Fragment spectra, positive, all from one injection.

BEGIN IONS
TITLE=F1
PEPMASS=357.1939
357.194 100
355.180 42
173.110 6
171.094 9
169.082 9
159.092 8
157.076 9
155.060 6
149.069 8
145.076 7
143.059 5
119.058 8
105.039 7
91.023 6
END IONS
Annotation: Small ions: 145.076 C9H9N2+. Eluted at 4.0 min.

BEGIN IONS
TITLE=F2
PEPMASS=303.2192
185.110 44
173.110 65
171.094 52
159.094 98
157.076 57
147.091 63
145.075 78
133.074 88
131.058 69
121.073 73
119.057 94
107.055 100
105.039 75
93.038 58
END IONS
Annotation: No confident match or formula. Eluted at 3.9 min.

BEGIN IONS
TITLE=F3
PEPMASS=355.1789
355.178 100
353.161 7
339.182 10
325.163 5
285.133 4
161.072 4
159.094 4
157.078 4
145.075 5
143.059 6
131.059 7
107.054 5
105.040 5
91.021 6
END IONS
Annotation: Unassigned. Eluted at 3.8 min.

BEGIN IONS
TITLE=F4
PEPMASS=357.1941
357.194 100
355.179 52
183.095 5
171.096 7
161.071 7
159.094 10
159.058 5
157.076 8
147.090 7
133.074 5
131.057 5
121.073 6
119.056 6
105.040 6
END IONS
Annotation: Ranked ion formulas (unconfirmed): C17H30N2O4P+ (55% of fragment height). Top candidate: [M+H]+ of C17H29N2O4P. Eluted at 4.0 min.

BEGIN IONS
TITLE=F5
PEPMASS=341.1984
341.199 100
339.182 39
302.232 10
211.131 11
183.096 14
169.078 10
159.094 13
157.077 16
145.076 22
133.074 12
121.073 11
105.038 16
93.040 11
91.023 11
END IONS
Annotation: Small ions: 145.076 C9H9N2+. Eluted at 3.8 min.

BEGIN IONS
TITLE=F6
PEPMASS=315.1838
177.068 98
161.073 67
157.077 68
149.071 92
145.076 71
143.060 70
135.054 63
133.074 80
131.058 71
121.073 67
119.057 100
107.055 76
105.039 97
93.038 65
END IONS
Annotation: Small ions: 145.076 C9H9N2+, 143.060 C9H7N2+. Eluted at 3.9 min.

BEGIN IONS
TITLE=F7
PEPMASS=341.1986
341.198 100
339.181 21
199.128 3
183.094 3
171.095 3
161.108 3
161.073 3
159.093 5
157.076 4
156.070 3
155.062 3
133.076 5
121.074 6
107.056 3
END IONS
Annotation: Small ions: 161.108 C10H13N2+. Eluted at 4.0 min.

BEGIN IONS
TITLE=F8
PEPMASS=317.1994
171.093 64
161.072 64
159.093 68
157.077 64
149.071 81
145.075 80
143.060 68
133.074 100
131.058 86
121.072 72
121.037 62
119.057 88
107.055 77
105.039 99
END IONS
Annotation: Small ions: 145.075 C9H9N2+. Eluted at 3.9 min.

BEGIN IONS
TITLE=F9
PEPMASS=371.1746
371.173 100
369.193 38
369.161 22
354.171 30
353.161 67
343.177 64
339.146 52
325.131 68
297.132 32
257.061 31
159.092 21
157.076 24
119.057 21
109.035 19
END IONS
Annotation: Neutral losses: C2H6O to 325.131. Eluted at 3.9 min.

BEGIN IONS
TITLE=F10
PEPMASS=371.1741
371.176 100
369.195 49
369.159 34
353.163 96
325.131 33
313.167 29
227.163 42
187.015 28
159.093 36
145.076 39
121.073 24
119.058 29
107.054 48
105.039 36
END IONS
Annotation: Neutral losses: H2O to 353.163, C2H6O to 325.131. Small ions: 145.076 C9H9N2+. Eluted at 4.0 min.

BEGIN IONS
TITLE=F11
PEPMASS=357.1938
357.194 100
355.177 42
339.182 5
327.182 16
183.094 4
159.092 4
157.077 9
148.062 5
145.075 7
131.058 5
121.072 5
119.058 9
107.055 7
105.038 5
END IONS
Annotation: Ranked ion formulas (unconfirmed): C17H30N2O4P+ (49% of fragment height). Neutral losses: H2O to 339.182, CH2O to 327.182. Small ions: 148.062 C6H6N5+. Eluted at 3.9 min.

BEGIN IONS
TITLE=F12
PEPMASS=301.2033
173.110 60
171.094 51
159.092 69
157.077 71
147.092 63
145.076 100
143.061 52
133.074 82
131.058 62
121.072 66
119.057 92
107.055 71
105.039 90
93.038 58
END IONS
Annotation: Small ions: 145.076 C9H9N2+, 143.061 C9H7N2+. Eluted at 4.0 min.

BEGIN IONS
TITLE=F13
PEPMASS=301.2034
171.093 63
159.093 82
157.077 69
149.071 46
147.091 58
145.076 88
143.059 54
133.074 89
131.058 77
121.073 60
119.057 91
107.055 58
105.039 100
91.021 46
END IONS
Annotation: Small ions: 145.076 C9H9N2+. Eluted at 3.9 min.

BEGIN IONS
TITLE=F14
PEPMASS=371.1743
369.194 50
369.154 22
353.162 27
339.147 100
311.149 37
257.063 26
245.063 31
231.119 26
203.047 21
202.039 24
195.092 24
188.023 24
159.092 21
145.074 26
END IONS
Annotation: Neutral losses: H2O to 353.162, CH4O to 339.147. Eluted at 4.1 min.

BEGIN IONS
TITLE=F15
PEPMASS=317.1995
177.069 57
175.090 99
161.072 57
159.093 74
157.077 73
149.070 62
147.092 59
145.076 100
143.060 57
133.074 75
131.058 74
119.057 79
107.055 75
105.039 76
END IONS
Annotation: Small ions: 145.076 C9H9N2+. Eluted at 3.8 min.

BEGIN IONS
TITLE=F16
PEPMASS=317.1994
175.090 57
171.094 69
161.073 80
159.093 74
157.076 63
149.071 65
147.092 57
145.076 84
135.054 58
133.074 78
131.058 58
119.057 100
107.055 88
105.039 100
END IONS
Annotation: Small ions: 145.076 C9H9N2+. Eluted at 4.0 min.

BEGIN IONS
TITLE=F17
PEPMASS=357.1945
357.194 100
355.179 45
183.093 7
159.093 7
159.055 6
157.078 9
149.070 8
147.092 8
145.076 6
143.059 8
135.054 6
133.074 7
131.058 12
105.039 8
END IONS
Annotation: Small ions: 145.076 C9H9N2+. Eluted at 4.1 min.

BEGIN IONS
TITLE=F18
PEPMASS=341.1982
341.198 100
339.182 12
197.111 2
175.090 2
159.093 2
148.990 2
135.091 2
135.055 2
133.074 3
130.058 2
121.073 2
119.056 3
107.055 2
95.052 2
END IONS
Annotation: Ranked ion formulas (unconfirmed): C19H25N4O2+ (29% of fragment height). Eluted at 4.0 min.

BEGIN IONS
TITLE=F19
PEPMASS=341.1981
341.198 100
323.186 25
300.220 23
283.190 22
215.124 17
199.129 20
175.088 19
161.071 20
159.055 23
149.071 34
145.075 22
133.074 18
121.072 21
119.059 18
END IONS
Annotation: Neutral losses: H2O to 323.186. Eluted at 4.2 min.

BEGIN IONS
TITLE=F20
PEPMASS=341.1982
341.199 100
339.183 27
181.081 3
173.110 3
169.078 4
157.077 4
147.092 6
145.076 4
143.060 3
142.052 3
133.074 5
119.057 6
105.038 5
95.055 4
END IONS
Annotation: Ranked ion formulas (unconfirmed): C19H25N4O2+ (43% of fragment height). Small ions: 145.076 C9H9N2+. Eluted at 4.0 min.

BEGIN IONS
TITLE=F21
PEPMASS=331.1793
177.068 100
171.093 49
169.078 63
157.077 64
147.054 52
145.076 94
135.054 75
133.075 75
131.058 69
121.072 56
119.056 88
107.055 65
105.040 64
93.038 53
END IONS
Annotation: Small ions: 145.076 C9H9N2+. Eluted at 3.9 min.

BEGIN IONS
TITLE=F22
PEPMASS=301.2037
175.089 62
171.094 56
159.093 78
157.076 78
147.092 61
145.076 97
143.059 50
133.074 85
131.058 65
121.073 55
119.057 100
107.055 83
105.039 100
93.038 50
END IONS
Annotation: Small ions: 145.076 C9H9N2+. Eluted at 4.0 min.

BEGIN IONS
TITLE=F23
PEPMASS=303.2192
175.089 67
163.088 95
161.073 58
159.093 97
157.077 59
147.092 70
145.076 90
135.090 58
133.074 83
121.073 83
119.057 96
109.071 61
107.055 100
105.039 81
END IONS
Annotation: Small ions: 145.076 C9H9N2+. Eluted at 4.1 min.

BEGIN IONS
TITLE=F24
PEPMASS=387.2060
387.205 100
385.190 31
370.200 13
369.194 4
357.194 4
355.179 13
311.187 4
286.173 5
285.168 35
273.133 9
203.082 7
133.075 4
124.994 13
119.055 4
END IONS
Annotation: Neutral losses: H2O to 369.194, CH2O to 357.194, CH4O to 355.179. Eluted at 4.1 min.

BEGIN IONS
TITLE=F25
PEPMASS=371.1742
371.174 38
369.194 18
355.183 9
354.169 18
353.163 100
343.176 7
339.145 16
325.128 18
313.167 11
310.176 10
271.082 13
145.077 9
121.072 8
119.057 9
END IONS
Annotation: Neutral losses: H2O to 353.163. Small ions: 145.077 C9H9N2+. Eluted at 3.9 min.

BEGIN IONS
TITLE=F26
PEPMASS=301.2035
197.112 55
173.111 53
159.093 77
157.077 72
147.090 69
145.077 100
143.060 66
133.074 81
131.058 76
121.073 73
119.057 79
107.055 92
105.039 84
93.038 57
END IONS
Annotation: Small ions: 145.077 C9H9N2+. Eluted at 3.9 min.

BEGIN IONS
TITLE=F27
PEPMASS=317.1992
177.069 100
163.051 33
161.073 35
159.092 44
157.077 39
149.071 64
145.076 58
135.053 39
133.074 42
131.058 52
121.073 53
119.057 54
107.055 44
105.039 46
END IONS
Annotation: Small ions: 145.076 C9H9N2+. Eluted at 4.1 min.

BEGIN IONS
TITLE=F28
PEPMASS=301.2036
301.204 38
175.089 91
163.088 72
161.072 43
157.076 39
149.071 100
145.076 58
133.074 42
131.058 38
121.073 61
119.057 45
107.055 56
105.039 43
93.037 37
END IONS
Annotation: Small ions: 145.076 C9H9N2+. Eluted at 4.1 min.

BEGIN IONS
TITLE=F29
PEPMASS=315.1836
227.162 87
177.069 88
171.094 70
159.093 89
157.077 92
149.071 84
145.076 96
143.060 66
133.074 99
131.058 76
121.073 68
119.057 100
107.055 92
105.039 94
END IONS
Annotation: Small ions: 145.076 C9H9N2+. Eluted at 4.2 min.

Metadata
Sample origin: Sarcophyton glaucum
Mass spectrometer: maXis
Sample metadata: extract: dichloromethane-methanol (1:1); material: soft coral tissue, dried; genotype: clade D; latitude and longitude as deposited: 7.54 N, 134.47 E; method: C18 reverse phase, ESI positive, maXis
Data set: Sarcophyton coral samples from Palau
Repository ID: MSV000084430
